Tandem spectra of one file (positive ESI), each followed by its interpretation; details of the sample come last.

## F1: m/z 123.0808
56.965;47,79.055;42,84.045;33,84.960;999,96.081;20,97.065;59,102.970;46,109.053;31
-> Composition C8H11O+; not identified further. May be an in-source fragment. Some main peaks are unassigned, so the spectrum may be mixed. Retention time: 133 s.

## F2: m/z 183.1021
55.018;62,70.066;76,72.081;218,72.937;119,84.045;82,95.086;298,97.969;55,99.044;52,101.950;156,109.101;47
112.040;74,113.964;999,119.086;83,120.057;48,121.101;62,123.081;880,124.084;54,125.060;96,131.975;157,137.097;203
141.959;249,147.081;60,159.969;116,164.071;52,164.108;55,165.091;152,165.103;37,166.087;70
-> C10H15O3+; most likely C10H14O3 as [M+H]+. No structure assigned. Some main peaks are unassigned, so the spectrum may be mixed. Retention time: 134 s.

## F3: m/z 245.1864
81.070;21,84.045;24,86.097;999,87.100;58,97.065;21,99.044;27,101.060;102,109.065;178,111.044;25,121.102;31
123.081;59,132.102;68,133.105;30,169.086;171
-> Tentatively Leucylleucine, CC(C)CC(N)C(=O)NC(CC(C)C)C(=O)O or a related isomer (C12H24N2O3, [M+H]+). Retention time: 135 s.
Peak assignments: 86.097 C5H12N+; 101.060 C5H9O2+; 109.065 C7H9O+; 132.102 C6H14NO2+

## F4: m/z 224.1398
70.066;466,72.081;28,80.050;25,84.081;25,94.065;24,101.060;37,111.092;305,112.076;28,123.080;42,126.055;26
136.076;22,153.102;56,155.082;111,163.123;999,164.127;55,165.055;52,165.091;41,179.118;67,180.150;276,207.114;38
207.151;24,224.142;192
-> Composition C11H18N3O2+; not identified further. A better scan would help confirm this. Retention time: 135 s.
Peak assignments: 70.066 C4H8N+; 111.092 C6H11N2+; 153.102 C8H13N2O+; 155.082 C7H11N2O2+; 163.123 C10H15N2+; 165.091 C10H13O2+; 179.118 C10H15N2O+; 180.150 C10H18N3+; 224.142 precursor

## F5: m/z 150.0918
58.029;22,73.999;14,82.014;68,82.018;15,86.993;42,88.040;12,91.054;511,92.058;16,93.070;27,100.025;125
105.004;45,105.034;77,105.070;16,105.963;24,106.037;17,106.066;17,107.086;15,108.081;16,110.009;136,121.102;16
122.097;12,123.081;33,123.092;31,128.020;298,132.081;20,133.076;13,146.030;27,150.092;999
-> Composition C9H12NO+; not identified further. Retention time: 135 s.

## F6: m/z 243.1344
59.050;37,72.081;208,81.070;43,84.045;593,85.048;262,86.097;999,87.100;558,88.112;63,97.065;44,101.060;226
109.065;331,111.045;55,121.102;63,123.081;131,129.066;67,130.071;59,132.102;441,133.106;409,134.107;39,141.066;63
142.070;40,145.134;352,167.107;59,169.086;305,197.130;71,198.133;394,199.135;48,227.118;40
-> C11H19N2O4+; most likely C11H18N2O4 as [M+H]+. No structure assigned. Retention time: 136 s.
Possible structures for C11H18N2O4 [M+H]+ (probability): Pyroglutamylleucine, CC(C)CC(NC(=O)C1CCC(=O)N1)C(=O)O (0.09); CC=C(NC=O)C(=O)NC(CC(C)C)C(=O)O (in silico) (0.03); none of these (0.88)
Peak assignments: 72.081 C4H10N+; 81.070 C6H9+; 84.045 C4H6NO+; 86.097 C5H12N+; 88.112 C5H14N+; 97.065 C6H9O+; 101.060 C5H9O2+; 109.065 C7H9O+; 111.045 C6H7O2+; 121.102 C9H13+; 129.066 C5H9N2O2+; 132.102 C6H14NO2+; 141.066 C6H9N2O2+; 145.134 C7H17N2O+; 167.107 C10H15O2+; 169.086 C9H13O3+; 197.130 C10H17N2O2+

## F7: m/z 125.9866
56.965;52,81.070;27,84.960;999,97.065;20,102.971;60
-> Likely calcium adduct ion: CaC3H4NO2+. Retention time: 138 s.

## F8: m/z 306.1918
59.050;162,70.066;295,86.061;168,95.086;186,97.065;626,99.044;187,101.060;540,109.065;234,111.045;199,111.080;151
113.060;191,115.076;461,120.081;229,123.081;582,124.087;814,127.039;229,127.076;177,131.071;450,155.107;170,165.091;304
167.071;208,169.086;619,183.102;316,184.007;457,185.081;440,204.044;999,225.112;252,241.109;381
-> Ion formula probably C14H28NO6+. This ion alone may not settle the call. Retention time: 138 s.
Peak assignments: 59.050 C3H7O+; 70.066 C4H8N+; 86.061 C4H8NO+; 95.086 C7H11+; 97.065 C6H9O+; 99.044 C5H7O2+; 101.060 C5H9O2+; 109.065 C7H9O+; 111.045 C6H7O2+; 111.080 C7H11O+; 113.060 C6H9O2+; 115.076 C6H11O2+; 120.081 C8H10N+; 127.039 C6H7O3+; 127.076 C7H11O2+; 131.071 C6H11O3+; 155.107 C9H15O2+; 165.091 C10H13O2+; 167.071 C9H11O3+

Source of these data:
Sample origin: Homo sapiens
Instrument: Q Exactive
This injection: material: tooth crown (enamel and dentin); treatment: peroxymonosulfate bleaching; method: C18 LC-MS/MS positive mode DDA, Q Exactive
Project: phase 3 300 human teeth samples
Tags: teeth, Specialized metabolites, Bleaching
